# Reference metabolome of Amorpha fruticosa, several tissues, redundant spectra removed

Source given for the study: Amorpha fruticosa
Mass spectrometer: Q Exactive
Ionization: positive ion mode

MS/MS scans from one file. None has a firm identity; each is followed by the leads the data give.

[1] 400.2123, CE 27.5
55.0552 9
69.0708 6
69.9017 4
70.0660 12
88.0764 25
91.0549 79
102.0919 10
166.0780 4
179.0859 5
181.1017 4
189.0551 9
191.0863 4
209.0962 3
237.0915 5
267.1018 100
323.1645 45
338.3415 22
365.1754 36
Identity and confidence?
Ion formula probably C23H30NO5+.
Peaks:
55.0552: C4H7+
69.0708: C5H9+
70.0660: C4H8N+
88.0764: C4H10NO+
91.0549: C7H7+
102.0919: C5H12NO+
179.0859: C14H11+
181.1017: C14H13+
189.0551: C11H9O3+
237.0915: C16H13O2+
267.1018: C17H15O3+
323.1645: C21H23O3+
365.1754: C23H25O4+

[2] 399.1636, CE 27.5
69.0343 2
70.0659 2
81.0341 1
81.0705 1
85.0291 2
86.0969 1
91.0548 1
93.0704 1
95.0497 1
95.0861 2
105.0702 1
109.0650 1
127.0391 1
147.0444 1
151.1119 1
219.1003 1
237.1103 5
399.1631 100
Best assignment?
Precursor loses C6H10O5 to 237.1103, C6H12O6 to 219.1003. Low-mass fragments fit 151.1119 C10H15O+, 127.0391 C6H7O3+, 109.0650 C7H9O+, 105.0702 C8H9+, 95.0497 C6H7O+, 93.0704 C7H9+, 91.0548 C7H7+, 86.0969 C5H12N+. Commonly read as 91.0548 (benzyl or tropylium), 86.0969 (leucine or isoleucine immonium), though other structures fit.

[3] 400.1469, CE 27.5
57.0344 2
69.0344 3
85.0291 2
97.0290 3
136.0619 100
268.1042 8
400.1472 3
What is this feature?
Tentatively Nc1ncnc2c1ncn2C1OC(COC2OC(CO)C(O)C2O)C(O)C1O or a related isomer (C15H21N5O8, [M+H]+). Class: Purine nucleosides.
Peaks:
136.0619: C5H6N5+
268.1042: C10H14N5O4+
400.1472: C15H22N5O8+ (precursor)
Possible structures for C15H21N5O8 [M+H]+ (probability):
Nc1ncnc2c1ncn2C1OC(COC2OC(CO)C(O)C2O)C(O)C1O, p=34%
Nc1ncnc2c1ncn2C1OC(CO)C(OC2OC(CO)C(O)C2O)C1O, p=18%
Nc1ncnc2c1ncn2C1OC(CO)C(O)C1OC1OC(CO)C(O)C1O, p=11%
Nc1ncnc2c1ncn2C1OC(COC2OCC(O)C(O)C2O)C(O)C1O, p=4%
OCC1OC(Nc2ncnc3c2ncn3C2OC(CO)C(O)C2O)C(O)C1O, p=4%
something else, p=29%

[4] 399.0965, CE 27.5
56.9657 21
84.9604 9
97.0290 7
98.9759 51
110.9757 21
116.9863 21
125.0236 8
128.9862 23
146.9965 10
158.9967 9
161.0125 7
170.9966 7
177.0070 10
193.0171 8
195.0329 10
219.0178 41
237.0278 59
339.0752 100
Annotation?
Likely calcium adduct ion: CaC17H22NO6Na+.

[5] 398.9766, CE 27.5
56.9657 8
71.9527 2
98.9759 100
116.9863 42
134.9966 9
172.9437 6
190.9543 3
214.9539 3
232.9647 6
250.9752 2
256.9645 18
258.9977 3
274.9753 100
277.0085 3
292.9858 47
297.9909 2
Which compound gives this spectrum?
Reads as inorganic or metal-containing ion.

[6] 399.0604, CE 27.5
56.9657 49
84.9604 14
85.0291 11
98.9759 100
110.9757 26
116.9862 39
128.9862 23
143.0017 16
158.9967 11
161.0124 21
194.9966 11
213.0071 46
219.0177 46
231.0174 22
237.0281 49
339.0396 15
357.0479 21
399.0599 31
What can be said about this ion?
Likely calcium adduct ion: CaC15H19O10+.

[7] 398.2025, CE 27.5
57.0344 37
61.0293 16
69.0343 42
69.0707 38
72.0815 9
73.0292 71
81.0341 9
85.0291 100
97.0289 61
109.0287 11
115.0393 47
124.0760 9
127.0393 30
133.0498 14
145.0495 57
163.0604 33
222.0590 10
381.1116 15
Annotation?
Tentatively C=C(C)CCOC1OC(COC2OCC(O)C(O)C2O)C(O)C(O)C1O or a related isomer (C16H28O10, [M+NH4]+). Class: Fatty Acyls.
Peaks:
57.0344: C3H5O+
61.0293: C2H5O2+
69.0343: C4H5O+
69.0707: C5H9+
73.0292: C3H5O2+
81.0341: C5H5O+
85.0291: C4H5O2+
97.0289: C5H5O2+
109.0287: C6H5O2+
115.0393: C5H7O3+
127.0393: C6H7O3+
133.0498: C5H9O4+
145.0495: C6H9O4+
163.0604: C6H11O5+

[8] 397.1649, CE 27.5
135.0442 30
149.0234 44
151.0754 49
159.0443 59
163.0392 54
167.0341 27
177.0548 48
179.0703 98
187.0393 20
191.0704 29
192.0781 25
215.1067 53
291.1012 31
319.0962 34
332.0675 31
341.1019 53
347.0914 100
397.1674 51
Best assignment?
The ion is C23H25O6+.
Peaks:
135.0442: C8H7O2+
149.0234: C8H5O3+
151.0754: C9H11O2+
159.0443: C10H7O2+
163.0392: C9H7O3+
167.0341: C8H7O4+
177.0548: C10H9O3+
179.0703: C10H11O3+
187.0393: C11H7O3+
191.0704: C11H11O3+
192.0781: C11H12O3+•
215.1067: C14H15O2+
291.1012: C19H15O3+
319.0962: C20H15O4+
341.1019: C19H17O6+
397.1674: C23H25O6+ (precursor)
